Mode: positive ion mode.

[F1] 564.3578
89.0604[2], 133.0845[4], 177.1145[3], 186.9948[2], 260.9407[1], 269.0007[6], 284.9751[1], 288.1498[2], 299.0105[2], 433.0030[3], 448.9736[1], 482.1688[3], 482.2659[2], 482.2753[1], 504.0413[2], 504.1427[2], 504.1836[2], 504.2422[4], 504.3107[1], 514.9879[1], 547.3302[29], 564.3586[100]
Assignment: [M+NH4]+ of C24H50O13; best candidate, uncertain: dodecaethylene glycol, OCCOCCOCCOCCOCCOCCOCCOCCOCCOCCOCCOCCO. This scan alone may not settle the call. tR 0.4 min.
Structure candidates for C24H50O13 [M+NH4]+, most likely first: dodecaethylene glycol, OCCOCCOCCOCCOCCOCCOCCOCCOCCOCCOCCOCCO (0.59) | other (0.41)
Peak assignments: 564.3586 C24H54NO13+ (precursor) | 547.3302 C24H51O13+ | 133.0845 C6H13O3+ | 89.0604 C4H9O2+

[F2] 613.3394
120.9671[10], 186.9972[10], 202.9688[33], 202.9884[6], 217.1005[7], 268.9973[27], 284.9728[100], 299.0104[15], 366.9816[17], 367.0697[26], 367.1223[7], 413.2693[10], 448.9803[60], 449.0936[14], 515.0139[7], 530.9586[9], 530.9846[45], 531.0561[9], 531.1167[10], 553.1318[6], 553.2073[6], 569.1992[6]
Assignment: Ion formula C26H54NaO14+; adduct and structure open. This ion alone may not settle the call. tR 0.4 min.

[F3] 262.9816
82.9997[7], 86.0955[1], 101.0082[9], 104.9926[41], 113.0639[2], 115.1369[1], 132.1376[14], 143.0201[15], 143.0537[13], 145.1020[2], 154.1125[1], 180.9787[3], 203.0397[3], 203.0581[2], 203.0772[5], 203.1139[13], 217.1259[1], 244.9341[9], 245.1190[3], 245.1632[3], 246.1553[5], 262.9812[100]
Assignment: No confident match or formula. tR 0.4 min.

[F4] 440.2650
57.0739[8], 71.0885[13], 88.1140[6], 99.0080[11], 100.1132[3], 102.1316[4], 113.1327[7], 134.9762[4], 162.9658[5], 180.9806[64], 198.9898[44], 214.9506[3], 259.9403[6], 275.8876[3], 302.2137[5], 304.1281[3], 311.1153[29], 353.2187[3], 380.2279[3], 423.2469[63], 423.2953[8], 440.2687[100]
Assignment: Likely Docusate, CCCCC(CC)COC(=O)CC(C(=O)OCC(CC)CCCC)S(=O)(=O)O (C20H38O7S, [M+NH4]+). Class: Fatty Acyls. tR 0.7 min.
Structure candidates for C20H38O7S [M+NH4]+, most likely first: Docusate, CCCCC(CC)COC(=O)CC(C(=O)OCC(CC)CCCC)S(=O)(=O)O (0.75) | 1,4-dioctoxy-1,4-dioxobutane-2-sulfonic acid, CCCCCCCCOC(=O)CC(C(=O)OCCCCCCCC)S(=O)(=O)O (0.04) | other (0.21)
Peak assignments: 440.2687 C20H42NO7S+ (precursor) | 311.1153 C12H23O7S+ | 198.9898 C4H7O7S+ | 180.9806 C4H5O6S+ | 134.9762 C3H3O4S+ | 113.1327 C8H17+ | 99.0080 C4H3O3+

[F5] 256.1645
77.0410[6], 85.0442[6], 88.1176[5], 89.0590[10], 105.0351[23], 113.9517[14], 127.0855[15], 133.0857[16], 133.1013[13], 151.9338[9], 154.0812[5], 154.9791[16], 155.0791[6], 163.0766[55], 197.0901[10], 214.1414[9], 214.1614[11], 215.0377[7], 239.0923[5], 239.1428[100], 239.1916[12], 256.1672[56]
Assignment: Mass differences fit C3H9N to 197.0901. Small ions: 89.0590 C4H9O2+. tR 0.9 min.

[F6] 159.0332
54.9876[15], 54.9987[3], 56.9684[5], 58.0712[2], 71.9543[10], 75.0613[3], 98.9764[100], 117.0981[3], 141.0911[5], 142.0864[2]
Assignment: Likely inorganic or metal-containing ion. tR 0.9 min.

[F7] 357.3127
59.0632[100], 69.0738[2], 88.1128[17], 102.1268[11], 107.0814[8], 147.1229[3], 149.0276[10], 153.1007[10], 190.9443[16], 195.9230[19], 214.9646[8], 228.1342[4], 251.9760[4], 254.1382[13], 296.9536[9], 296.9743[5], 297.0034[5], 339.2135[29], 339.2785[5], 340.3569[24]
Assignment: Small ions: 102.1268 C6H16N+, 88.1128 C5H14N+. tR 1.0 min.

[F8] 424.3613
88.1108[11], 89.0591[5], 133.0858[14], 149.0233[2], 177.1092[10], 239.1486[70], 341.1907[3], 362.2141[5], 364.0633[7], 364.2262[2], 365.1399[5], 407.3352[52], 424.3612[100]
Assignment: [M+NH4]+ of C22H46O6; a weak lead is Laureth-5, CCCCCCCCCCCCOCCOCCOCCOCCOCCO or something close to it. Class: Organooxygen compounds. This scan alone may not settle the call. tR 1.0 min.
Structure candidates for C22H46O6 [M+NH4]+, most likely first: Laureth-5, CCCCCCCCCCCCOCCOCCOCCOCCOCCO (0.62) | CCCCCCCCCCC(C)OCCOCCOCCOCCOCCO (0.11) | other (0.27)
Peak assignments: 424.3612 C22H50NO6+ (precursor) | 407.3352 C22H47O6+ | 239.1486 C10H23O6+

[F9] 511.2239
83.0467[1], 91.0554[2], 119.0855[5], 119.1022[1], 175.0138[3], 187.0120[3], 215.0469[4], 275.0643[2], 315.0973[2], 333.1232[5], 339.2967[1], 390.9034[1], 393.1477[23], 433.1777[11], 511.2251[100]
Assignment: Mass differences fit C6H6 to 433.1777. Small ions: 119.0855 C9H11+. tR 1.0 min.

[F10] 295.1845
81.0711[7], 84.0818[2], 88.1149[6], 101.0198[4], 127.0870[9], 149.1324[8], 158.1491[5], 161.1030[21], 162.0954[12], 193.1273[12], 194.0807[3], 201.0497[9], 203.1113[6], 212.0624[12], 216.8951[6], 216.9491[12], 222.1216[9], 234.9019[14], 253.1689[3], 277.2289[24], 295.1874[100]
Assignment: Small ions: 84.0818 C5H10N+, 81.0711 C6H9+. tR 1.3 min.

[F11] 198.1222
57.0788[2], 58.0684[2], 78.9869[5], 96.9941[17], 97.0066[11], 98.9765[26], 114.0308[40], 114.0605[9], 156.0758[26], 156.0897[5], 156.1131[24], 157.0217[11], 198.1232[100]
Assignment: Ion C9H16N3O2+, likely [M+H]+ of C9H15N3O2; structure open. tR 1.4 min.
Peak assignments: 198.1232 C9H16N3O2+ (precursor) | 156.1131 C7H14N3O+ | 156.0758 C6H10N3O2+ | 114.0308 C3H4N3O2+

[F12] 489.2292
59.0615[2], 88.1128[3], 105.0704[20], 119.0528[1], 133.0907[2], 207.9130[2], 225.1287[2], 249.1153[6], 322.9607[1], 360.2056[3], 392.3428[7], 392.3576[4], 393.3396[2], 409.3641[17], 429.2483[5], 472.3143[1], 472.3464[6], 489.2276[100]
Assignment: Small ions: 105.0704 C8H9+, 88.1128 C5H14N+, 59.0615 C2H7N2+. tR 1.4 min.

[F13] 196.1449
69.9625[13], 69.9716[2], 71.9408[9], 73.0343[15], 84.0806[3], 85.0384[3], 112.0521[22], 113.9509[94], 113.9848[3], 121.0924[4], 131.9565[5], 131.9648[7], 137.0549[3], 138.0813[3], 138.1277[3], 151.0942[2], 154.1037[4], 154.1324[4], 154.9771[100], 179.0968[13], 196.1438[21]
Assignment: Best ion formula, uncertain: C10H18N3O+. This ion alone may not settle the call. Much of the strong signal is not assigned to this ion. tR 1.5 min.

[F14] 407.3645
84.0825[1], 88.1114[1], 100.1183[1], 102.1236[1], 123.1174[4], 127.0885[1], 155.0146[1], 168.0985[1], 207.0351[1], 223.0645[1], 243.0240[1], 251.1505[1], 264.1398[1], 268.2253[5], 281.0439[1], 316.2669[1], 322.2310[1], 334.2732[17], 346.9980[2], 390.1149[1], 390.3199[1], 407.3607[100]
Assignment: Best ion formula, uncertain: C25H47N2O2+. tR 1.5 min.
Structure candidates for C25H46N2O2 [M+H]+, most likely first: CCCCCCCCCCCCC1CC(=O)N(C2CC(C)(C)NC(C)(C)C2)C1=O (0.32) | CCCCCCCCCCCCn1c(O)cc(C2CC(C)(C)NC(C)(C)C2)c1O (0.04) | CCCCCCCCCCCCC1CC(=O)N(C2(C)CC(C)NC(C)(C)C2)C1=O (0.04) | CCC(C)(C)C1C(=O)N(C2CC(C)(C)NC(C)(C)C2)C(=O)C1CC(C)C(C)(C)C (0.03) | other (0.57)
Peak assignments: 407.3607 C25H47N2O2+ (precursor) | 334.2732 C21H36NO2+ | 268.2253 C16H30NO2+ | 123.1174 C9H15+ | 88.1114 C5H14N+

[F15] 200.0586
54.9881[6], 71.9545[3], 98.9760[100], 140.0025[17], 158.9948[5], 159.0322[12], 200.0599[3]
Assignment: Probably not a sample metabolite as such: calcium adduct ion, CaC7H14NO3+. tR 1.5 min.

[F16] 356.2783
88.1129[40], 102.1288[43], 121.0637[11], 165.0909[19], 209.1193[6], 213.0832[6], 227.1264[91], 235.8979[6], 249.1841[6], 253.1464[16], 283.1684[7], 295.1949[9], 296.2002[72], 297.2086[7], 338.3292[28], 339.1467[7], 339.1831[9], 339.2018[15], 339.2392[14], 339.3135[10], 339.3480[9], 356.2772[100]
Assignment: Tentative formulas, best first: C20H38NO4+, score 0.60. Assuming C20H38NO4+: fragment formulas: 297.2086 C17H29O4+, 227.1264 C12H19O4+, 165.0909 C10H13O2+, 121.0637 C8H9O+, 102.1288 C6H16N+, 88.1129 C5H14N+. tR 2.3 min.

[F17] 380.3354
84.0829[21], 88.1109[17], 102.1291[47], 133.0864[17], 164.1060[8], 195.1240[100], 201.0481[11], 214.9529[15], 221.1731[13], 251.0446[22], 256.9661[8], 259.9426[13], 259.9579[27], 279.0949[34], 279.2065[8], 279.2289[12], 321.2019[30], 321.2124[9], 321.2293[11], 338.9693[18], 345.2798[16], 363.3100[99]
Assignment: Mass differences fit NH3 to 363.3100. Small ions: 102.1291 C6H16N+, 88.1109 C5H14N+. tR 2.3 min.

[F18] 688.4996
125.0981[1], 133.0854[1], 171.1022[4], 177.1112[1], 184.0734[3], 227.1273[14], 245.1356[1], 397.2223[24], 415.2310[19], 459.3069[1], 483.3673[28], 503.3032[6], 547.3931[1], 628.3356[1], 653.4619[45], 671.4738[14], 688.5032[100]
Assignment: Best ion formula, uncertain: C37H70NO10+. tR 2.4 min.
Peak assignments: 688.5032 C37H70NO10+ (precursor) | 671.4738 C37H67O10+ | 653.4619 C37H65O9+ | 483.3673 C28H51O6+ | 415.2310 C21H35O8+ | 227.1273 C12H19O4+ | 171.1022 C9H15O3+

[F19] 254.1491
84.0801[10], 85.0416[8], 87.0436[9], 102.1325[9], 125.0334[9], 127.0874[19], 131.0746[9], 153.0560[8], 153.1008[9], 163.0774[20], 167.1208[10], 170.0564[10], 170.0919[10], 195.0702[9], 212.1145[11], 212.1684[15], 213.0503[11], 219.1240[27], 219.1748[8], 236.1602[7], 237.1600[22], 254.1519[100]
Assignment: Small ions: 87.0436 C4H7O2+, 84.0801 C5H10N+. Commonly read as 84.0801 (lysine or pipecolate immonium), though other structures fit. tR 2.5 min.

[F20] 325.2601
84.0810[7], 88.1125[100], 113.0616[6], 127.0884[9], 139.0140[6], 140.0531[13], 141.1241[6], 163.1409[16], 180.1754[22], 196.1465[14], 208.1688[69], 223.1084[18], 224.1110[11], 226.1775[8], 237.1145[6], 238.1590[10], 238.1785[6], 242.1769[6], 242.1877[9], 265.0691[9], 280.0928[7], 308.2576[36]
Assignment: Small ions: 88.1125 C5H14N+, 84.0810 C5H10N+. Tentative formulas, best first: C17H33N4O2+, score 0.14. tR 2.7 min.

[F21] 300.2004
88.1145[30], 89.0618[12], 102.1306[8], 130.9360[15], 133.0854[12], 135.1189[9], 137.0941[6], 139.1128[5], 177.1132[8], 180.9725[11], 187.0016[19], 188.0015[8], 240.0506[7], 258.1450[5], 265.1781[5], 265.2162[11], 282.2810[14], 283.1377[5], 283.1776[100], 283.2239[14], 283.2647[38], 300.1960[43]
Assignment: [M+NH4]+ of C12H26O7; best candidate, uncertain: Hexaethylene glycol, OCCOCCOCCOCCOCCOCCO. tR 2.8 min.

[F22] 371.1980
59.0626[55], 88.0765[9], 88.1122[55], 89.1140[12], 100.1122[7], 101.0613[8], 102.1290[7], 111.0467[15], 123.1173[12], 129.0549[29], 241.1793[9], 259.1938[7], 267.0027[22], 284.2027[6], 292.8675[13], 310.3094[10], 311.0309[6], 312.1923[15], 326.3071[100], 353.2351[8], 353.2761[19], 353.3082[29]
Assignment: Small ions: 123.1173 C9H15+, 102.1290 C6H16N+, 100.1122 C6H14N+, 88.1122 C5H14N+, 88.0765 C4H10NO+. tR 2.9 min.

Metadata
Species: Mus musculus
Sample metadata: enos background: +/+; health: diabetic; material: retina; genotype: db/db
Dataset: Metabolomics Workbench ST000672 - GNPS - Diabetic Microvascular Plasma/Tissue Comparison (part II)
